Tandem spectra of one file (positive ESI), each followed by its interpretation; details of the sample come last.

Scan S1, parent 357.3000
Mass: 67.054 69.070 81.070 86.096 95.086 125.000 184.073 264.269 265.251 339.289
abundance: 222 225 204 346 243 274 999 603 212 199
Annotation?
Losses from the precursor: H2O to 339.289. Small ions: 95.086 C7H11+, 86.096 C5H12N+, 81.070 C6H9+, 69.070 C5H9+, 67.054 C5H7+. Formula: undetermined. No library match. It comes off at 5.6 min.

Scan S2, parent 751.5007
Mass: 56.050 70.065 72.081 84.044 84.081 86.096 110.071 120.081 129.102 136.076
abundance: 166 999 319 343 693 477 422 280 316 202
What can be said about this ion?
Small ions: 136.076 C8H10NO+, 129.102 C6H13N2O+, 120.081 C8H10N+, 110.071 C5H8N3+, 86.096 C5H12N+, 84.081 C5H10N+, 84.044 C4H6NO+, 72.081 C4H10N+, 70.065 C4H8N+, 56.050 C3H6N+. Formula: undetermined. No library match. It comes off at 6.0 min.

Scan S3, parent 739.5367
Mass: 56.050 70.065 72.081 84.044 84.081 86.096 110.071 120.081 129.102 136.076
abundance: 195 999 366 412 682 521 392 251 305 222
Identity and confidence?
Small ions: 136.076 C8H10NO+, 129.102 C6H13N2O+, 120.081 C8H10N+, 110.071 C5H8N3+, 86.096 C5H12N+, 84.081 C5H10N+, 84.044 C4H6NO+, 72.081 C4H10N+, 70.065 C4H8N+, 56.050 C3H6N+. Tentative formulas, best first: C43H71N4O6+ (97% of fragment height). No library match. It comes off at 6.0 min.

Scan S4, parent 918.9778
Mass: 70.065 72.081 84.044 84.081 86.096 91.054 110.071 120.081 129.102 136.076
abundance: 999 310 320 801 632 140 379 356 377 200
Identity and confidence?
Small ions: 136.076 C8H10NO+, 129.102 C6H13N2O+, 120.081 C8H10N+, 110.071 C5H8N3+, 91.054 C7H7+, 86.096 C5H12N+, 84.081 C5H10N+, 84.044 C4H6NO+, 72.081 C4H10N+, 70.065 C4H8N+. Formula: undetermined. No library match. It comes off at 5.8 min.

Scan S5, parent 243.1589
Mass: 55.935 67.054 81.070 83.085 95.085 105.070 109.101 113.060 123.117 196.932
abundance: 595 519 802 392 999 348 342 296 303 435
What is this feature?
C13H23O4+; most likely C13H22O4 as [M+H]+. No structure assigned. (p = 0.81). It comes off at 6.5 min.
Fragment ions: 67.054: C5H7+ loss of C8H16O4; 81.070: C6H9+ loss of C7H14O4; 83.085: C6H11+ loss of C7H12O4; 95.085: C7H11+ loss of C6H12O4; 105.070: C8H9+ loss of C5H14O4; 109.101: C8H13+ loss of C5H10O4; 113.060: C6H9O2+ loss of C7H14O2; 123.117: C9H15+ loss of C4H8O4

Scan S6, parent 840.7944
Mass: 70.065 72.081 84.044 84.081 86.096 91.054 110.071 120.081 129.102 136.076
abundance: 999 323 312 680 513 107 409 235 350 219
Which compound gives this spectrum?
Small ions: 136.076 C8H10NO+, 129.102 C6H13N2O+, 120.081 C8H10N+, 110.071 C5H8N3+, 91.054 C7H7+, 86.096 C5H12N+, 84.081 C5H10N+, 84.044 C4H6NO+, 72.081 C4H10N+, 70.065 C4H8N+. Formula: undetermined. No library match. It comes off at 6.0 min.

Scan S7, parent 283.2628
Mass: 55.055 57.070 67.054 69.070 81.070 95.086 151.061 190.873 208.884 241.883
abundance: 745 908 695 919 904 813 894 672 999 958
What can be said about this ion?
Ion formula C18H35O2+; adduct and structure open. Class: Fatty Acyls. (p = 1.00). It comes off at 6.4 min.
Fragment ions: 55.055: C4H7+; 57.070: C4H9+; 67.054: C5H7+; 69.070: C5H9+; 81.070: C6H9+; 95.086: C7H11+ loss of C11H24O2

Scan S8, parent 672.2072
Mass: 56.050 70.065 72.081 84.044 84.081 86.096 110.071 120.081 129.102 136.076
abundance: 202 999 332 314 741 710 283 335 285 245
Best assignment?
Small ions: 136.076 C8H10NO+, 129.102 C6H13N2O+, 120.081 C8H10N+, 110.071 C5H8N3+, 86.096 C5H12N+, 84.081 C5H10N+, 84.044 C4H6NO+, 72.081 C4H10N+, 70.065 C4H8N+, 56.050 C3H6N+. Formula: undetermined. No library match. It comes off at 5.8 min.

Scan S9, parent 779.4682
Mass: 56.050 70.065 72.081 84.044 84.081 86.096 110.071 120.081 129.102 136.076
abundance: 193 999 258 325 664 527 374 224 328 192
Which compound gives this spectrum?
Small ions: 136.076 C8H10NO+, 129.102 C6H13N2O+, 120.081 C8H10N+, 110.071 C5H8N3+, 86.096 C5H12N+, 84.081 C5H10N+, 84.044 C4H6NO+, 72.081 C4H10N+, 70.065 C4H8N+, 56.050 C3H6N+. Formula: undetermined. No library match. It comes off at 5.9 min.

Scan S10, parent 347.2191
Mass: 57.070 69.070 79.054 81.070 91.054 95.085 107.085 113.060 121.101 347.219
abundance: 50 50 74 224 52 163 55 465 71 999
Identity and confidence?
Tentatively the lipid FA 18:3;O2 methyl ester (C19H32O4, [M+Na]+). This ion alone may not settle the call. (p = 0.60). It comes off at 6.9 min.
Fragment ions: 57.070: C4H9+; 69.070: C5H9+; 79.054: C6H7+; 81.070: C6H9+; 91.054: C7H7+; 95.085: C7H11+; 107.085: C8H11+; 113.060: C6H9O2+; 347.219: C19H32NaO4+ precursor

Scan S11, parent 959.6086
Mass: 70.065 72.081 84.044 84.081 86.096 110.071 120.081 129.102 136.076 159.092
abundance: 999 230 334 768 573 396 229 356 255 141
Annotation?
Small ions: 159.092 C10H11N2+, 136.076 C8H10NO+, 129.102 C6H13N2O+, 120.081 C8H10N+, 110.071 C5H8N3+, 86.096 C5H12N+, 84.081 C5H10N+, 84.044 C4H6NO+, 72.081 C4H10N+, 70.065 C4H8N+. Formula: undetermined. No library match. It comes off at 5.9 min.

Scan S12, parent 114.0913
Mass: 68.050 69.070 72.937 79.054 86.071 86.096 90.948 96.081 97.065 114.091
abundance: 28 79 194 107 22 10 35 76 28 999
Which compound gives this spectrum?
C6H12NO+; most likely C6H11NO as [M+H]+. No structure assigned. (p = 0.77). It comes off at 7.5 min.
Possible structures (probability): 0.34 Caprolactam, OC1=NCCCCC1 as [M+H]+; 0.04 Aminocaproic acid, NCCCCCC(=O)O as [M+H-H2O]+; 0.62 not listed
Fragment ions: 68.050: C4H6N+ loss of C2H6O; 69.070: C5H9+ loss of CH3NO; 79.054: C6H7+ loss of H2O + NH3; 86.096: C5H12N+ loss of CO; 96.081: C6H10N+ loss of H2O; 97.065: C6H9O+ loss of NH3; 114.091: C6H12NO+ precursor

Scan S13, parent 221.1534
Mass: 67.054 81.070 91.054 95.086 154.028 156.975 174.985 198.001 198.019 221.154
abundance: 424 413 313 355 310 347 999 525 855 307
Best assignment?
Ion formula probably C14H21O2+. It comes off at 6.2 min.

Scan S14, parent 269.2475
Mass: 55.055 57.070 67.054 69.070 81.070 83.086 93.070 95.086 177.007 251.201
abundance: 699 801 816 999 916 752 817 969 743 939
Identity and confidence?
C17H33O2+; most likely C17H32O2 as [M+H]+. No structure assigned. (p = 0.74). It comes off at 7.4 min.
Fragment ions: 55.055: C4H7+; 57.070: C4H9+; 67.054: C5H7+; 69.070: C5H9+; 81.070: C6H9+ loss of C11H24O2; 83.086: C6H11+ loss of C11H22O2; 93.070: C7H9+ loss of C10H24O2; 95.086: C7H11+ loss of C10H22O2

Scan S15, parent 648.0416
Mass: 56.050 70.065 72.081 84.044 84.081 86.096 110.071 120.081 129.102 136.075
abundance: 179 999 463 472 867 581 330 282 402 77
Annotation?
Small ions: 129.102 C6H13N2O+, 120.081 C8H10N+, 110.071 C5H8N3+, 86.096 C5H12N+, 84.081 C5H10N+, 84.044 C4H6NO+, 72.081 C4H10N+, 70.065 C4H8N+, 56.050 C3H6N+. Formula: undetermined. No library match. It comes off at 6.0 min.

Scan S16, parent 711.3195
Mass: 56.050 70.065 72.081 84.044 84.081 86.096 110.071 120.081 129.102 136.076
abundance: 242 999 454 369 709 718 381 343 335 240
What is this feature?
Small ions: 136.076 C8H10NO+, 129.102 C6H13N2O+, 120.081 C8H10N+, 110.071 C5H8N3+, 86.096 C5H12N+, 84.081 C5H10N+, 84.044 C4H6NO+, 72.081 C4H10N+, 70.065 C4H8N+, 56.050 C3H6N+. Formula: undetermined. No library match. It comes off at 5.9 min.

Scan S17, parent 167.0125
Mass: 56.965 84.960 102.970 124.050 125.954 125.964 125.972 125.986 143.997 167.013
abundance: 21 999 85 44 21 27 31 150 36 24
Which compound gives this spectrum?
Likely inorganic or metal-containing ion. (p = 0.80). It comes off at 5.7 min.

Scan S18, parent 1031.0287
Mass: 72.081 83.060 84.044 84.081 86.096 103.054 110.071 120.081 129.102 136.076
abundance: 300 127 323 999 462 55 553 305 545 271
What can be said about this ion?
Small ions: 136.076 C8H10NO+, 129.102 C6H13N2O+, 120.081 C8H10N+, 110.071 C5H8N3+, 103.054 C8H7+, 86.096 C5H12N+, 84.081 C5H10N+, 84.044 C4H6NO+, 83.060 C4H7N2+, 72.081 C4H10N+. Formula: undetermined. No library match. It comes off at 6.0 min.

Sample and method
Species: Mus musculus
Mass spectrometer: Q Exactive
Preparation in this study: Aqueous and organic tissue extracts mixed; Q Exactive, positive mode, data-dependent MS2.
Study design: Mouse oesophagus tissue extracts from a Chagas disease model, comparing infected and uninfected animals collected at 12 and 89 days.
Sample metadata: extract: aqueous and organic extracts mixed; method: Q Exactive, positive mode, ddMS2; material: oesophagus tissue
Title: Mice GIMap Oesophagus Positive
